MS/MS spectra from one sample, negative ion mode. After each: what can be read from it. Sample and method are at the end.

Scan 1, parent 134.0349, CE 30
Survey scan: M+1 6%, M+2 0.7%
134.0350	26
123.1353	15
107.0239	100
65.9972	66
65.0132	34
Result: Likely formula C6H5N3O ([M-H]-, ion C6H4N3O-). It comes off at 1.0 min.
Annotated peaks: 65.0132 = C3HN2- (loss of C3H3NO) | 65.9972 = C3NO- (loss of C3H4N2) | 107.0239 = C5H3N2O- (loss of HCN) | 134.0350 = precursor
Possible structures for C6H5N3O [M-H]- (probability): 7% 1H-pyrrolo[3,4-c]oxazin-3-imine, N=c1cc2cncc-2[nH]o1 | 7% cyclopenta[c][1,2,5]oxadiazol-3-ylmethanimine, N=Cn1onc2cccc1-2 | 5% 1H-pyrrolo[3,2-c]oxazin-3-imine, N=c1cc2nccc-2[nH]o1 | 3% pyrrolo[3,2-c][1,2]oxazol-1-ylmethanimine, N=Cn1occ2nccc1-2 | 78% other

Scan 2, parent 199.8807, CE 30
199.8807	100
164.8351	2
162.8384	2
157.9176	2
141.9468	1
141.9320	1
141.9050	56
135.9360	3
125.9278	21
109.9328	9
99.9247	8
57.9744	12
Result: Reads as inorganic or metal-containing ion. It comes off at 1.1 min.

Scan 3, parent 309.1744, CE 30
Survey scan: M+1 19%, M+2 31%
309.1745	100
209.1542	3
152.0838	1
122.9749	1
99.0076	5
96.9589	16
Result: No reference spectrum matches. Formula candidates: C14H29O5S- (score 0.77, explains 82%). Top candidate: [M-H]- of C14H30O5S. Assuming C14H29O5S-: peaks explained: 122.9749 C2H3O4S-, 99.0076 C4H3O3-, 96.9589 HO4S-. It comes off at 1.0 min.

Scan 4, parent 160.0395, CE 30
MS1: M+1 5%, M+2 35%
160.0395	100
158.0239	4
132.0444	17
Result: Likely formula C9H7NO2 ([M-H]-, ion C9H6NO2-). This scan alone may not settle the call. It comes off at 1.0 min.
Annotated peaks: 132.0444 = C8H6NO- (loss of CO) | 160.0395 = precursor

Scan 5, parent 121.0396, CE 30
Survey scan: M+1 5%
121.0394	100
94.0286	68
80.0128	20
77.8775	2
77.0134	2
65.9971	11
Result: Likely formula C6H6N2O ([M-H]-, ion C6H5N2O-). It comes off at 1.0 min.
Annotated peaks: 65.9971 = C3NO- (loss of C3H5N) | 80.0128 = C4H2NO- (loss of C2H3N) | 94.0286 = C5H4NO- (loss of HCN) | 121.0394 = precursor

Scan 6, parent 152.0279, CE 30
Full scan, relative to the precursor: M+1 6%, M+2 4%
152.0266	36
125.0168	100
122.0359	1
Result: Likely formula C6H7N3S ([M-H]-, ion C6H6N3S-). It comes off at 1.0 min.
Annotated peaks: 125.0168 = C5H5N2S- (loss of HCN) | 152.0266 = precursor

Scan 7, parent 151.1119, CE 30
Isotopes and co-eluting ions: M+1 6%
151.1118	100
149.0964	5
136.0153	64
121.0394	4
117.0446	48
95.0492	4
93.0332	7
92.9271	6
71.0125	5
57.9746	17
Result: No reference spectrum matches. Formula: undetermined. Fragments with one fitting formula: 149.0964 C10H13O-. It comes off at 1.0 min.

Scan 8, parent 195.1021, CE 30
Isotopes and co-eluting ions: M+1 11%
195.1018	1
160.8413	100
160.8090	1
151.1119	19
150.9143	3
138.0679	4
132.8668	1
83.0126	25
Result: Ion formula probably C11H15O3-. Much of the strong signal is not assigned to this ion. It comes off at 1.0 min.

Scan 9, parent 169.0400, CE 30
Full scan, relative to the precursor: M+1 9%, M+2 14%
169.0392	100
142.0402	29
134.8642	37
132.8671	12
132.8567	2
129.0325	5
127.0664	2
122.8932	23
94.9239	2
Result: Ion formula probably C10H5N2O-. This ion alone may not settle the call. Much of the strong signal is not assigned to this ion. It comes off at 1.0 min.

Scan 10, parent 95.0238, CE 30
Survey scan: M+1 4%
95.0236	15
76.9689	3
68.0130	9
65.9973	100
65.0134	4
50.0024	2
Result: Likely formula C4H4N2O ([M-H]-, ion C4H3N2O-). It comes off at 1.0 min.
Annotated peaks: 65.9973 = C3NO- (loss of CH3N) | 68.0130 = C3H2NO- (loss of HCN) | 95.0236 = precursor

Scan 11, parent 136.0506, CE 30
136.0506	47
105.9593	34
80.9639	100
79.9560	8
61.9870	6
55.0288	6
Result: Ion formula probably C6H6N3O-. The spectrum may be mixed. It comes off at 1.0 min.

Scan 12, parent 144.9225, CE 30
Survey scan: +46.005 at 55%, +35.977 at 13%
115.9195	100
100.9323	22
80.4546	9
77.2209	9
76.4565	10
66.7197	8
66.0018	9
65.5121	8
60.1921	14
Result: Reads as inorganic or metal-containing ion. This scan alone may not settle the call. It comes off at 1.0 min.

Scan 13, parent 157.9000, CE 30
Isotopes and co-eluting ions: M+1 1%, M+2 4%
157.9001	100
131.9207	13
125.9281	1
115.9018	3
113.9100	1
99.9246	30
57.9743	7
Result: Reads as inorganic or metal-containing ion. It comes off at 1.1 min.

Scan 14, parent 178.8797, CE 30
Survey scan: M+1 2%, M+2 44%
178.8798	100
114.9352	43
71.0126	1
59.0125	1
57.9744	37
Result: Reads as inorganic or metal-containing ion. This scan alone may not settle the call. It comes off at 1.1 min.

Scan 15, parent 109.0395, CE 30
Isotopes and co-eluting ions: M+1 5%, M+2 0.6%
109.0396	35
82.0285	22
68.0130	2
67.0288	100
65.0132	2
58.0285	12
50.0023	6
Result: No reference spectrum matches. Formula: undetermined. Neutral losses: HCN to 82.0285, C2H2O to 67.0288. Fragments with one fitting formula: 82.0285 C4H4NO-, 67.0288 C3H3N2-. It comes off at 1.0 min.

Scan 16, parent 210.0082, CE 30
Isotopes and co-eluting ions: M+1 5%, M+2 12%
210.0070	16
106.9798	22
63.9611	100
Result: Ion formula probably C5H8NO6S-. This scan alone may not settle the call. It comes off at 1.0 min.
Annotated peaks: 106.9798 = C2H3O3S- (loss of C3H5NO3) | 210.0070 = precursor

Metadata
Source: Arabidopsis thaliana
Instrument: Thermo Q Exactive HF hybrid Orbitrap
Preparation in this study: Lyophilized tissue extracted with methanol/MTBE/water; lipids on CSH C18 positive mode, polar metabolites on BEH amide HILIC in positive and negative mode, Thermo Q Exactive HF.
Method: HILIC amide, negative mode
Material: plant tissue
Dataset: Arabidopsis Nit1 knockout metabolomics
Repository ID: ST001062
